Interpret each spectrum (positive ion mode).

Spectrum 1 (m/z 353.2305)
(60.043,3.7)
(81.070,8.1) C6H9+
(95.086,7.1) C7H11+
(123.118,19.4)
(134.999,8.0)
(145.050,5.5) C6H9O4+
(157.078,3.8)
(159.119,9.0)
(161.134,6.3)
(165.103,3.9)
(173.134,4.3)
(184.076,18.9)
(202.110,9.6)
(230.142,15.4)
(233.189,100.0) C16H25O+
(234.196,9.3)
(251.012,18.1)
(262.758,4.7)
(264.271,7.2)
(308.902,7.7)
(317.963,4.6)
(353.236,40.2) C20H33O5+ (precursor)
Best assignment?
Best ion formula, uncertain: C20H33O5+. This scan alone may not settle the call. Estimated probability 0.74. Retention time: 3.8 min.

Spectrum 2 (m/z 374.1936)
(81.070,0.6) C6H9+
(123.118,0.6)
(138.053,4.4) C5H9NNaO2+
(202.109,0.6)
(277.113,0.6)
(277.140,13.1) C14H22NaO4+
(278.144,1.9)
(317.128,0.7)
(318.131,0.5)
(347.165,0.6)
(374.193,100.0) C19H29NNaO5+ (precursor)
What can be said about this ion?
C19H29NNaO5+; most likely C19H29NO5 as [M+Na]+. No structure assigned. Likely class: Carboxylic acids and derivatives. Estimated probability 0.89. Retention time: 3.9 min.

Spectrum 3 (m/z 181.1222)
(55.055,11.3) C4H7+
(56.965,23.5)
(57.070,11.4) C4H9+
(68.050,4.4)
(69.070,6.1) C5H9+
(72.081,5.5)
(80.049,61.6)
(81.070,7.2) C6H9+
(83.049,8.2) C5H7O+
(85.065,6.3) C5H9O+
(93.070,11.7) C7H9+
(94.065,10.0)
(95.085,13.1) C7H11+
(97.991,9.5)
(107.085,21.7) C8H11+
(109.065,4.4) C7H9O+
(111.044,100.0) C6H7O2+
(112.047,7.1)
(113.964,34.5)
(116.002,7.0)
(116.972,12.3)
(118.967,4.5)
(121.101,4.3) C9H13+
(123.080,7.2) C8H11O+
(125.060,30.6) C7H9O2+
(126.055,13.3)
(131.974,14.7)
(135.080,20.8) C9H11O+
(135.117,20.9) C10H15+
(136.112,83.5)
(139.988,6.5)
(141.958,6.2)
(145.101,17.6) C11H13+
(159.969,7.3)
(163.111,14.9) C11H15O+
(181.122,23.0) C11H17O2+ (precursor)
What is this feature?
C11H17O2+; most likely C11H16O2 as [M+H]+. No structure assigned. Estimated probability 0.83. Retention time: 3.9 min.
Structure candidates for C11H16O2 [M+H]+, most likely first: Dihydroactinidiolide, CC1(C)CCCC2(C)OC(=O)C=C12: 31% | 4-(4-methylpent-3-enyl)-2,3-dihydropyran-6-one, CC(C)=CCCC1=CC(=O)OCC1: 11% | 3-hexyl-5-methylidenefuran-2-one, C=C1C=C(CCCCCC)C(=O)O1: 9% | not listed: 49%

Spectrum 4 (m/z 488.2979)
(69.070,4.0) C5H9+
(84.081,2.7) C5H10N+
(86.096,3.4) C5H12N+
(112.076,29.9) C6H10NO+
(164.109,3.0)
(169.065,7.4) C12H9O+
(197.063,2.6)
(199.021,5.1) C6H8NaO6+
(201.094,3.3)
(229.085,21.4) C14H13O3+
(313.219,2.3)
(314.174,20.7) C17H25NNaO3+
(413.266,8.0) C24H38NaO4+
(414.277,2.3)
(470.288,7.7) C26H41NNaO5+
(471.297,2.4)
(488.298,100.0) C26H43NNaO6+ (precursor)
Which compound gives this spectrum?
Tentatively glycocholic acid, CC(CCC(=O)NCC(=O)O)C1CCC2C3C(O)CC4CC(O)CCC4(C)C3CC(O)C12C or a related isomer (C26H43NO6, [M+Na]+). Likely class: Steroids and steroid derivatives. This scan alone may not settle the call. Estimated probability 0.68. Retention time: 3.9 min.

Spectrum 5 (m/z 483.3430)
(76.039,19.9) C2H6NO2+
(81.071,5.1) C6H9+
(107.085,7.3) C8H11+
(109.102,4.7)
(133.102,5.5) C10H13+
(135.117,5.7) C10H15+
(141.018,21.2) C6H5O4+
(145.101,10.0) C11H13+
(147.117,6.9) C11H15+
(158.081,13.9) C7H12NO3+
(159.117,11.6) C12H15+
(161.132,5.3) C12H17+
(173.132,6.9) C13H17+
(199.148,13.7) C15H19+
(209.132,15.0) C16H17+
(213.163,13.1) C16H21+
(215.179,13.3) C16H23+
(225.164,6.0) C17H21+
(227.143,13.0) C16H19O+
(227.182,6.8)
(241.194,5.1) C18H25+
(255.210,93.5) C19H27+
(256.213,17.1)
(273.220,49.2) C19H29O+
(274.225,9.0)
(291.231,14.5) C19H31O2+
(319.241,28.3) C24H31+
(320.245,7.1)
(337.251,50.5) C24H33O+
(338.255,16.0)
(412.284,100.0) C26H38NO3+
(413.287,32.8)
(430.295,41.4) C26H40NO4+
(431.306,16.8)
(448.305,11.0) C26H42NO5+
(466.316,7.0) C26H44NO6+
Annotation?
Best ion formula, uncertain: C26H47N2O6+. Estimated probability 0.58. Retention time: 3.9 min.

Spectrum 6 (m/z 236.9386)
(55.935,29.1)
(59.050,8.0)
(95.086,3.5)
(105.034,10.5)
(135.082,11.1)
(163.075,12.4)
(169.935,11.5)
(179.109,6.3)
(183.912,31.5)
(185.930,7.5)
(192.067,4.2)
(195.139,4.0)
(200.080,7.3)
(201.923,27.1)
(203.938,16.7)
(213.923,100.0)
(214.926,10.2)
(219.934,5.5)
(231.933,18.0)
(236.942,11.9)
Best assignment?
Likely inorganic or metal-containing ion. Estimated probability 0.80. Retention time: 3.7 min.

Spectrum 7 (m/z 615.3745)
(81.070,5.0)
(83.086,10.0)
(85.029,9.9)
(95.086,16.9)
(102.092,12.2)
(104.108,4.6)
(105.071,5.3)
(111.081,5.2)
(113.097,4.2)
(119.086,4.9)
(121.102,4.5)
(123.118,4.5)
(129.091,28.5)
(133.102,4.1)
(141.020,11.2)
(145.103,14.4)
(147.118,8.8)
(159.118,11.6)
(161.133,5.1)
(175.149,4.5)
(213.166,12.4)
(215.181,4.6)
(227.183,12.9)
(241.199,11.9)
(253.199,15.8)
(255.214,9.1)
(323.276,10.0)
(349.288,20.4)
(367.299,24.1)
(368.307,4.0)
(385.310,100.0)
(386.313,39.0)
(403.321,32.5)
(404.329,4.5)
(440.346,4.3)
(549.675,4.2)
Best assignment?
Composition C32H55O11+; not identified further. This scan alone may not settle the call. Much of the strong signal is not assigned to this ion. Retention time: 3.8 min.

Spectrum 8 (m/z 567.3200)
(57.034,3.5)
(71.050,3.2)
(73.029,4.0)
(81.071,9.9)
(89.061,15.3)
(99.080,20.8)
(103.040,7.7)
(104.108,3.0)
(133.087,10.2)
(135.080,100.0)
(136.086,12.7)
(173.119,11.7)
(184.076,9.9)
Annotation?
Small ions: 103.040 C4H7O3+, 89.061 C4H9O2+, 81.071 C6H9+. Commonly read as 89.061 (polyethylene glycol unit), though other structures fit. Retention time: 3.8 min.

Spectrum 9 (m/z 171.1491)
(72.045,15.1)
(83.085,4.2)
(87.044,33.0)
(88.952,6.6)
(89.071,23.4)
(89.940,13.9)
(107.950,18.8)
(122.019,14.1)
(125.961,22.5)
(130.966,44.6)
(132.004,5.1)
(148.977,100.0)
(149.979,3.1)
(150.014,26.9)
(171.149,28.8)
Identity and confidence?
Best ion formula, uncertain: C9H19N2O+. Much of the strong signal is not assigned to this ion. Retention time: 3.7 min.

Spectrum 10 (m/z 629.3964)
(76.039,19.5) C2H6NO2+
(81.071,7.9) C6H9+
(107.086,6.8) C8H11+
(109.102,9.0)
(119.086,3.6)
(121.103,6.2)
(133.103,6.2)
(135.118,8.4)
(143.108,6.0)
(145.103,6.5)
(147.118,7.4)
(149.135,6.1)
(158.081,11.4) C7H12NO3+
(159.119,8.6)
(161.135,10.0)
(175.151,10.6)
(184.075,3.4)
(189.165,3.7)
(201.167,14.8)
(213.165,4.1)
(215.183,12.1)
(253.194,15.9) C19H25+
(299.107,4.4) C21H15O2+
(299.138,70.2) C17H19N2O3+
(321.256,10.2) C24H33+
(339.268,19.6) C24H35O+
(351.139,5.8) C13H23N2O9+
(381.315,25.9)
(382.325,7.2)
(399.325,31.3) C27H43O2+
(400.329,13.4)
(414.300,100.0)
(415.302,41.5)
(425.173,4.4)
(432.311,22.6) C26H42NO4+
(433.317,10.9)
What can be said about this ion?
Best ion formula, uncertain: C32H57N2O10+. Another ion of the same compound would help confirm this. Estimated probability 0.52. Retention time: 3.9 min.

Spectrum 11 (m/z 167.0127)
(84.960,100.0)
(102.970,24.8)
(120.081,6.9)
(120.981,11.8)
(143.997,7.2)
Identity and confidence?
Likely inorganic or metal-containing ion. Estimated probability 0.80. Retention time: 3.8 min.

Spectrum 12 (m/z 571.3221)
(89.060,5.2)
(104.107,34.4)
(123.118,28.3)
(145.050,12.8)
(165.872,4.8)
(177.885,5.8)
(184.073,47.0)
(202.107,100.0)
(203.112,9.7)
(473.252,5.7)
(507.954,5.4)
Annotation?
Small ions: 104.107 C5H14NO+, 89.060 C4H9O2+. Commonly read as 104.107 (choline), though other structures fit. Retention time: 3.8 min.

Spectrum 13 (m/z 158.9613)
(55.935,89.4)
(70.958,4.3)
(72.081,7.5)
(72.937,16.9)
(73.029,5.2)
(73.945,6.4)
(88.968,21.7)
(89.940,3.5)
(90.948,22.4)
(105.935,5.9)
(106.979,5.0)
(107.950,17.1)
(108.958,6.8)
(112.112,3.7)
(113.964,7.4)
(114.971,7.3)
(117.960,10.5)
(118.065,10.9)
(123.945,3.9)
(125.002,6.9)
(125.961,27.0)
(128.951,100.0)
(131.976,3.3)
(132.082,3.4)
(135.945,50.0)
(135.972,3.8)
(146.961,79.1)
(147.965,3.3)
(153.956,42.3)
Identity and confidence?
Likely inorganic or metal-containing ion. Estimated probability 0.80. Retention time: 3.8 min.

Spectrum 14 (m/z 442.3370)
(57.034,9.3) C3H5O+
(59.050,100.0) C3H7O+
(81.071,4.7) C6H9+
(115.077,4.5)
(117.091,38.7) C6H13O2+
(123.118,4.1)
(175.133,16.3) C9H19O3+
(202.111,5.6)
(233.178,5.0)
Annotation?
[M+NH4]+ of C21H44O8, probably PPG (7), CC(O)COC(C)COC(C)COC(C)COC(C)COC(C)COC(C)CO. Likely class: Organooxygen compounds. Estimated probability 0.85. Retention time: 3.6 min.
Structure candidates for C21H44O8 [M+NH4]+, most likely first: PPG (7), CC(O)COC(C)COC(C)COC(C)COC(C)COC(C)COC(C)CO: 85% | CC(O)COCC(C)OCC(C)OCC(C)OCC(C)OCC(C)OCC(C)O: 3% | not listed: 12%

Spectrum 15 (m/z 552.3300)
(86.097,17.7) C5H12N+
(89.060,3.8)
(104.107,40.2) C5H14NO+
(133.087,6.0) C6H13O3+
(184.073,100.0) C5H15NO4P+
(185.079,7.2)
Best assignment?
Tentatively the lipid LPC 18:2;O2 (C26H50NO9P, [M+H]+). Estimated probability 0.90. Retention time: 3.8 min.

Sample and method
Organism: Homo sapiens
Mass spectrometer: Q Exactive
Preparation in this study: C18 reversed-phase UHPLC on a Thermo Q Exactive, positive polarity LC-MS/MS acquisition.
Material: blood plasma
Method: C18 RP-UHPLC, positive mode, Q Exactive
Data set: ONR HumanStudy
Repository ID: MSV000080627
